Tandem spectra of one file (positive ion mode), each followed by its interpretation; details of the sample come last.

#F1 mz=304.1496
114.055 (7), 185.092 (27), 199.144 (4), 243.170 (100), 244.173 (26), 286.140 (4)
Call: The ion is C12H22N3O6+. A better scan would help confirm this. Much of the strong signal is not assigned to this ion. Eluted at 128 s.

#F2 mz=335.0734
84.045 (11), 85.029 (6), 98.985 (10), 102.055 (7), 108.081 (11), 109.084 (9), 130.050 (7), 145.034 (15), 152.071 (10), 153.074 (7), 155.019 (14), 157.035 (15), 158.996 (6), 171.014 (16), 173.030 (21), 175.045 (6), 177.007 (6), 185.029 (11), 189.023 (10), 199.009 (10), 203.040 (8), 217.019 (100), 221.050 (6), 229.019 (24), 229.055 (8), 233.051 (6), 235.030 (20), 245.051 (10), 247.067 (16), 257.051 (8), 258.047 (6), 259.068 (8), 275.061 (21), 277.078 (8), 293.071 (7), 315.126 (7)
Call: Tentative composition C9H20O11P+. A better scan would help confirm this. Eluted at 128 s.

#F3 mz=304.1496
61.029 (10, C2H5O2+), 69.034 (7, C4H5O+), 70.066 (6, C4H8N+), 73.029 (6, C3H5O2+), 85.029 (16, C4H5O2+), 97.029 (6, C5H5O2+), 114.055 (24, C5H8NO2+ (C7H14N2O4 lost)), 127.039 (6, C6H7O3+ (C6H15N3O3 lost)), 128.023 (5), 141.102 (11, C7H13N2O+ (C5H9NO5 lost)), 142.086 (6, C7H12NO2+ (C5H10N2O4 lost)), 143.081 (12, C6H11N2O2+ (C6H11NO4 lost)), 157.097 (7, C7H13N2O2+ (C5H9NO4 lost)), 168.113 (4, C8H14N3O+ (C4H8O5 lost)), 173.029 (5), 175.119 (4), 183.023 (5), 185.092 (100, C8H13N2O3+ (C4H9NO3 lost)), 186.076 (5, C8H12NO4+ (C4H10N2O2 lost)), 186.095 (8), 189.007 (5), 196.108 (5, C9H14N3O2+ (C3H8O4 lost)), 203.103 (6, C8H15N2O4+ (C4H7NO2 lost)), 240.134 (5, C11H18N3O3+ (CH2O2 + H2O lost)), 243.170 (25), 244.173 (5), 263.007 (5), 286.139 (17, C12H20N3O5+ (H2O lost))
Call: Tentatively Nicotianamine, NC(CCNC(CCN1CCC1C(=O)O)C(=O)O)C(=O)O or a related isomer (C12H21N3O6, [M+H]+). Likely class: Carboxylic acids and derivatives. (p = 0.52). Eluted at 143 s.
Chance of each structure for C12H21N3O6 [M+H]+: Nicotianamine, NC(CCNC(CCN1CCC1C(=O)O)C(=O)O)C(=O)O (0.37); other (0.63)

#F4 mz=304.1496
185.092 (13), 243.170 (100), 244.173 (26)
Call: The ion is C12H22N3O6+. A better scan would help confirm this. Much of the strong signal is not assigned to this ion. Eluted at 151 s.

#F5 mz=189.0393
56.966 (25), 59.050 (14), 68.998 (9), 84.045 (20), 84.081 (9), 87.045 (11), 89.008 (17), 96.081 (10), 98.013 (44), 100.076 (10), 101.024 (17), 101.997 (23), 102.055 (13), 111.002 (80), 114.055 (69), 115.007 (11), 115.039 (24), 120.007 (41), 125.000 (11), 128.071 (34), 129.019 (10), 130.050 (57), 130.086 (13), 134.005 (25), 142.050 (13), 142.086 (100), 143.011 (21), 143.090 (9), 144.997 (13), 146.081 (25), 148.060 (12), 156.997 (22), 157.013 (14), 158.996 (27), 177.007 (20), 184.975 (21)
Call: Tentative composition C7H9O6+. This spectrum alone may not be enough to confirm it. Much of the strong signal is not assigned to this ion. Eluted at 171 s.

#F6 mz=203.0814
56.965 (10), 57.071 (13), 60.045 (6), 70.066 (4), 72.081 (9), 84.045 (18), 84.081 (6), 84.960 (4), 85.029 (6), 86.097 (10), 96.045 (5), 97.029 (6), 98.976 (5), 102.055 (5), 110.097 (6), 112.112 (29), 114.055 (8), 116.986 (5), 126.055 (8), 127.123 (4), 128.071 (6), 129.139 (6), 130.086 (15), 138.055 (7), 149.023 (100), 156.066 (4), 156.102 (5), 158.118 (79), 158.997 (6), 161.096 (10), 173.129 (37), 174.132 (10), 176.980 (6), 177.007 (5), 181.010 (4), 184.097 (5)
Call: Tentative composition C11H11N2O2+. A better scan would help confirm this. Much of the strong signal is not assigned to this ion. Eluted at 222 s.

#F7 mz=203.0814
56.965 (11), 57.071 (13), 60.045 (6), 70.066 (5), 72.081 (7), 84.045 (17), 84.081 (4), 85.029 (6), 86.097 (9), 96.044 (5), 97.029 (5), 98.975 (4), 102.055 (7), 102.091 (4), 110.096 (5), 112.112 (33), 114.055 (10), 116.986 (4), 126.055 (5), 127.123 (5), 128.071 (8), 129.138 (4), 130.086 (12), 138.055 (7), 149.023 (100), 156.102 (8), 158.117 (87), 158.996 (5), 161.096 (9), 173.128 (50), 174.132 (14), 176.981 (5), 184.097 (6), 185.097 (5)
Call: Tentative composition C11H11N2O2+. A better scan would help confirm this. Much of the strong signal is not assigned to this ion. Eluted at 224 s.

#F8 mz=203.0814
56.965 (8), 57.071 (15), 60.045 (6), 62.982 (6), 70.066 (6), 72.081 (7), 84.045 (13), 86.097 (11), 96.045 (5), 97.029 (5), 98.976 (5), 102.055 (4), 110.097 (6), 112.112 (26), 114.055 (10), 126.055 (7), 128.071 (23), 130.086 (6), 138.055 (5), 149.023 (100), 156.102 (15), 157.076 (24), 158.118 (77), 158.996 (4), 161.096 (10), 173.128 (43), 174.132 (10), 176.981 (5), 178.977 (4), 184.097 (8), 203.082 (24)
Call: Tentative composition C11H11N2O2+. A better scan would help confirm this. Much of the strong signal is not assigned to this ion. Eluted at 228 s.

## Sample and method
Organism or sample type: Glycine max
MS platform: Q Exactive
Sample metadata: method: positive ion mode, Q Exactive, MS2
Study: Glycine max (soybean)-MS2
Accession: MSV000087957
